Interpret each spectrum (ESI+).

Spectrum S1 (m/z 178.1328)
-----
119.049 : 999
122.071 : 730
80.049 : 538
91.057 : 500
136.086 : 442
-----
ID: Tentative composition C10H16N3+. RT = 625 s.
Peak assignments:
136.086: C7H10N3+ (C3H6 lost)
122.071: C6H8N3+ (C4H8 lost)
80.049: C5H6N+ (C5H10N2 lost)

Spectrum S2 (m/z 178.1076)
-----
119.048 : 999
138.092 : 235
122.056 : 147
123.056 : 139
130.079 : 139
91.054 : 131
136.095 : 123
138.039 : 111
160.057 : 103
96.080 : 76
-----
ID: By mass alone: 136.095 C5H14NO3+. RT = 597 s

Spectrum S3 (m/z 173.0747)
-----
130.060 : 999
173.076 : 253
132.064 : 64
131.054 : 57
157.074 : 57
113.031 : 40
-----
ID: Tentative composition C6H10N3O3+. The selected precursor is its M+1 isotope peak. RT = 559 s

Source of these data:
MS platform: maXis
Study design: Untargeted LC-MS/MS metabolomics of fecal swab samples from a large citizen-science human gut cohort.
Run type: blank
Data set: AmericanGut3K dataset
